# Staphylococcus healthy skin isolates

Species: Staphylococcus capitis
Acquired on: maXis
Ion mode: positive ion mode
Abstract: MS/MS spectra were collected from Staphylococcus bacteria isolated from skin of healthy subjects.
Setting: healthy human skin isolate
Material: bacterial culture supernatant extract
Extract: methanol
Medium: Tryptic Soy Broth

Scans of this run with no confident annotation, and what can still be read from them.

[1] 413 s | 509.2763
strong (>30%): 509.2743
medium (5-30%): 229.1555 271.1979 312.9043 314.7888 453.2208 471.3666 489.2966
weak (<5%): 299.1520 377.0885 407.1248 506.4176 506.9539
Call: Ion formula probably C29H43NaO4P+. This ion alone may not settle the call.

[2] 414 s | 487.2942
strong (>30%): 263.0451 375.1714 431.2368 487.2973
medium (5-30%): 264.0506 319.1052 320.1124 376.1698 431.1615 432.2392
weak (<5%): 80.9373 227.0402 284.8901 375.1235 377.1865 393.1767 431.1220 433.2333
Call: [M+H]+ of C29H43O4P; best candidate, uncertain: CC(C)(C)c1cc2c(c(C(C)(C)C)c1)OP(=O)(O)Oc1c(cc(C(C)(C)C)cc1C(C)(C)C)C2. Likely class: Organic phosphoric acids and derivatives.
Peak assignments: 263.0451 C13H12O4P+; 319.1052 C17H20O4P+; 375.1714 C21H28O4P+; 431.2368 C25H36O4P+; 487.2973 C29H44O4P+ precursor
Possible structures for C29H43O4P [M+H]+ (probability): CC(C)(C)c1cc2c(c(C(C)(C)C)c1)OP(=O)(O)Oc1c(cc(C(C)(C)C)cc1C(C)(C)C)C2: 55%; COP1(=O)Oc2c(cc(C(C)(C)C)cc2C(C)(C)C)-c2cc(C(C)(C)C)cc(C(C)(C)C)c2O1: 3%; CC(C)(C)c1cc(C(C)(C)C)c2cc1Cc1cc(c(C(C)(C)C)cc1C(C)(C)C)OP(=O)(O)O2: 3%; not listed: 39%

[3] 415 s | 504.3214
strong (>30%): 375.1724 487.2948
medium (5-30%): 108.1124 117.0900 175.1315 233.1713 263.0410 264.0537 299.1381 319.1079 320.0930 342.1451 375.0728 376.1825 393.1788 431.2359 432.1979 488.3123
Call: Ion formula probably C31H42N3O3+.
Peak assignments: 117.0900 C6H13O2+; 175.1315 C9H19O3+; 299.1381 C17H19N2O3+; 319.1079 C19H15N2O3+; 375.1724 C23H23N2O3+; 431.2359 C27H31N2O3+; 487.2948 C31H39N2O3+

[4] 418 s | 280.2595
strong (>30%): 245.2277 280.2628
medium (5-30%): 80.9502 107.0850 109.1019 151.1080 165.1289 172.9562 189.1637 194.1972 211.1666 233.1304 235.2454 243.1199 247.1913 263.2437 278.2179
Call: Ion formula probably C18H34NO+. This scan alone may not settle the call.

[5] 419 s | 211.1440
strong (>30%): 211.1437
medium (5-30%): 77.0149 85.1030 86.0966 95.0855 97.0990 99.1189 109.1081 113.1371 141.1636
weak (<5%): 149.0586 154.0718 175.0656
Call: Ion formula probably C11H19N2O2+. This scan alone may not settle the call.

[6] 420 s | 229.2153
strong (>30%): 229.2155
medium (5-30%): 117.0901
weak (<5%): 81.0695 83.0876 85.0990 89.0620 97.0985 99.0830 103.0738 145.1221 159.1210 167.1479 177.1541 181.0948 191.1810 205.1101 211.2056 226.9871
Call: Composition C14H29O2+; not identified further.

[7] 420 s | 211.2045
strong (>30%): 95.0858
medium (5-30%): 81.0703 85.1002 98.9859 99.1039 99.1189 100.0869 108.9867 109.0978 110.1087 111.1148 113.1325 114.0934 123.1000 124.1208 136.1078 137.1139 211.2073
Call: Ion formula probably C14H27O+.
Peak assignments: 81.0703 C6H9+; 85.1002 C6H13+; 95.0858 C7H11+; 111.1148 C8H15+; 113.1325 C8H17+; 211.2073 C14H27O+ precursor

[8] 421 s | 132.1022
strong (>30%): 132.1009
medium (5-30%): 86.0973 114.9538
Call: Composition C6H14NO2+; not identified further. This scan alone may not settle the call.

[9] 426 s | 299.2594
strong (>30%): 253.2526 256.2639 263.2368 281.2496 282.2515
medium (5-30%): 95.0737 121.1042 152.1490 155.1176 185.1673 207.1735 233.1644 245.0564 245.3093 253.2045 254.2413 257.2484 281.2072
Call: Ion formula probably C18H35O3+. Some main peaks are unassigned, so the spectrum may be mixed.

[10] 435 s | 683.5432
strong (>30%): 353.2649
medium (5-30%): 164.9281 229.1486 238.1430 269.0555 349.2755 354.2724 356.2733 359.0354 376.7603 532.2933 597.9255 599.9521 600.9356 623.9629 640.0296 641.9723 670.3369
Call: Ion formula probably C38H76NaO8+. This scan alone may not settle the call.
Peak assignments: 349.2755 C22H37O3+

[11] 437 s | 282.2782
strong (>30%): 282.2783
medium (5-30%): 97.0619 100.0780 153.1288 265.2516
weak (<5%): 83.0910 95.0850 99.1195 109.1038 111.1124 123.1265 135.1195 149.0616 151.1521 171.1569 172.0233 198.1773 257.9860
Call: Composition C18H36NO+; not identified further.

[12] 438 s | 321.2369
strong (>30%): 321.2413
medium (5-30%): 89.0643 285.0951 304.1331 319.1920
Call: Composition C18H34NaO3+; not identified further. This ion alone may not settle the call.

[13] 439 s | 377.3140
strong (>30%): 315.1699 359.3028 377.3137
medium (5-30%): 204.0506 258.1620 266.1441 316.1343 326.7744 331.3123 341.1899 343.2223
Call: Ion formula probably C23H41N2O2+.

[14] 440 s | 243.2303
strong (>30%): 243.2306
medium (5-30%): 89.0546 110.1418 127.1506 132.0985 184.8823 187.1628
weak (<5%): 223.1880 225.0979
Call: Ion formula probably C15H31O2+. This scan alone may not settle the call.

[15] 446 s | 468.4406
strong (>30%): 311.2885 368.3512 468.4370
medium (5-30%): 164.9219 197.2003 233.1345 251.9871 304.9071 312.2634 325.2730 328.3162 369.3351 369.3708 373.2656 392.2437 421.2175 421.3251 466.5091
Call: Ion formula probably C29H58NO3+.

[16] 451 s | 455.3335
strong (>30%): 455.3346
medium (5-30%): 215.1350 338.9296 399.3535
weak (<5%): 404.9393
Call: Ion formula probably C24H48NaO6+. This ion alone may not settle the call.

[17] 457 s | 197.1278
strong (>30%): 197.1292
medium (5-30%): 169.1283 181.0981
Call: Ion formula probably C10H17N2O2+. This scan alone may not settle the call.

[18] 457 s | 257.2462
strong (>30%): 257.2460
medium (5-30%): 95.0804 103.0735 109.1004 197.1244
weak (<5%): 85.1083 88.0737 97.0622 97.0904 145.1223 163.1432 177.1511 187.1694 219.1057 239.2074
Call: C16H33O2+; most likely C16H32O2 as [M+H]+. No structure assigned.

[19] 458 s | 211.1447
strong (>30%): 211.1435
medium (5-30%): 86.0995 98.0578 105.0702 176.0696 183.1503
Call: C11H19N2O2+; most likely C11H18N2O2 as [M+H]+. No structure assigned.

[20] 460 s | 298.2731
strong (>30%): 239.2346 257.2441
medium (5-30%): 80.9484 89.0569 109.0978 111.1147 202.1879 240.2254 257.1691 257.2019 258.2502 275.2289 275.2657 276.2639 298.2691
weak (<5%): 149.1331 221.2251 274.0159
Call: Composition C18H36NO2+; not identified further. This scan alone may not settle the call.
Peak assignments: 149.1331 C11H17+; 239.2346 C16H31O+; 257.2441 C16H33O2+

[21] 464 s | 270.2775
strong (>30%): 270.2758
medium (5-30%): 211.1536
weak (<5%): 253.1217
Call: Ion formula probably C17H36NO+. This scan alone may not settle the call.

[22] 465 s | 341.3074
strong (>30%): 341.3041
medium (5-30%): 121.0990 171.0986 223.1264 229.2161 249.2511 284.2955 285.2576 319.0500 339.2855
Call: Ion formula probably C21H41O3+. This scan alone may not settle the call.

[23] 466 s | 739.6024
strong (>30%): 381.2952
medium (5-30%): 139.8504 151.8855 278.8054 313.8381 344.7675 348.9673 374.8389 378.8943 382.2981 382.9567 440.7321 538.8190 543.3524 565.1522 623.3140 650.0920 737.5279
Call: Ion formula probably C42H84NaO8+. This scan alone may not settle the call.

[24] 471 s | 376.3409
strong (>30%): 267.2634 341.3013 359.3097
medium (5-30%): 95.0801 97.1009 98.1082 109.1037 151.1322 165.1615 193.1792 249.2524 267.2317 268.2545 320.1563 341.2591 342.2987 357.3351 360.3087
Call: Ion formula probably C21H46NO4+.

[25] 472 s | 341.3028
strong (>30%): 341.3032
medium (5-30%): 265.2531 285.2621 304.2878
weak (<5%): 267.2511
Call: Ion formula probably C21H41O3+. This scan alone may not settle the call.
